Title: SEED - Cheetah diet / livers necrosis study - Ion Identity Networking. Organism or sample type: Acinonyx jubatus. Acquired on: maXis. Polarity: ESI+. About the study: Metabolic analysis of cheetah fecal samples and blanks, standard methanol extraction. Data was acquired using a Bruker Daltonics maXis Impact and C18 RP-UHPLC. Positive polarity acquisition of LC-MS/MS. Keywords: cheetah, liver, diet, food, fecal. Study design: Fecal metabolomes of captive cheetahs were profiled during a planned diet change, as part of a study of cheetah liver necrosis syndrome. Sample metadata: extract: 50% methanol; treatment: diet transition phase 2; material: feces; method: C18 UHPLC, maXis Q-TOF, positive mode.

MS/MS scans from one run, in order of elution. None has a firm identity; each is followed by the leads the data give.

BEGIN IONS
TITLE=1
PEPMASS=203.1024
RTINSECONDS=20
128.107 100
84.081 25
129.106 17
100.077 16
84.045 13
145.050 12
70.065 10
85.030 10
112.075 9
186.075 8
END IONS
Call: Ion formula probably C8H15N2O4+. This spectrum alone may not be enough to confirm it. Confidence 0.70.
Possible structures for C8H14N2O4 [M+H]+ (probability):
  Ser-Pro, NC(CO)C(=O)N1CCCC1C(=O)O, p=0.47
  none of these, p=0.53
Fragment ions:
  145.050 C6H9O4+ loss of C2H6N2
  128.107 C7H14NO+ loss of CHNO3
  112.075 C6H10NO+ loss of C2H5NO3
  84.081 C5H10N+ loss of C3H5NO4
  84.045 C4H6NO+ loss of C4H9NO3
  70.065 C4H8N+ loss of C4H7NO4

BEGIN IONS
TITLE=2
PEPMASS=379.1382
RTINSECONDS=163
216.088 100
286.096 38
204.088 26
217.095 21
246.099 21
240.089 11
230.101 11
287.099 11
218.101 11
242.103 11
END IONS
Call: Likely formula C15H18N6O6 ([M+H]+, ion C15H19N6O6+). Confidence 0.88.
Possible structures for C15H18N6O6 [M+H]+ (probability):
  COC(=O)NC(C(=O)O)C(O)Cc1c(C)nc2n(C)c3nc[nH]c3c(=O)n12 (in silico), p=0.22
  none of these, p=0.78
Fragment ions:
  246.099 C11H12N5O2+ loss of C4H7NO4
  230.101 C8H14N4O4+•
  216.088 C10H10N5O+ loss of C5H9NO5
  204.088 C9H10N5O+ loss of C6H9NO5

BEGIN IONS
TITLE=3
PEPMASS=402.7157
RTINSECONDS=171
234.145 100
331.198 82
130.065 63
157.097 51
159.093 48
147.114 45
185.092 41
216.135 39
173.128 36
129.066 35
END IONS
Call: By mass alone: 157.097 C7H13N2O2+, 130.065 C9H8N+, 129.066 C5H9N2O2+. Commonly read as 130.065 (indole methylene), though other structures fit. No confident formula. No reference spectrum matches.

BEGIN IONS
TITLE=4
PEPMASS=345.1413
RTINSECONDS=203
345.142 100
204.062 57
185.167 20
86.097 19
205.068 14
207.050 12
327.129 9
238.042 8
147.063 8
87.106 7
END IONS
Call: Ion formula probably C16H22N2NaO5+. Another ion of the same compound would help confirm this.

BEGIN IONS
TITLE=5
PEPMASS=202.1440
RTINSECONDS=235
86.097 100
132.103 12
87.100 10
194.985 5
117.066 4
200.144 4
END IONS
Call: Ion formula probably C10H20NO3+. This spectrum alone may not be enough to confirm it. Confidence 0.83.
Fragment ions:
  86.097 C5H12N+ loss of C5H8O3

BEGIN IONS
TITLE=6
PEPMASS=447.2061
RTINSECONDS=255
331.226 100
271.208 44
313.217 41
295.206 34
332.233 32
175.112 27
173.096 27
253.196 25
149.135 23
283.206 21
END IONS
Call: No confident formula. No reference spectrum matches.

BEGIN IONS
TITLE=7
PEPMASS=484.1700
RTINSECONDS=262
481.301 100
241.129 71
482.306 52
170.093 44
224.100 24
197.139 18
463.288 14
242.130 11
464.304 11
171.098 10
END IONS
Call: By mass alone: 170.093 C7H12N3O2+. No confident formula. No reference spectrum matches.
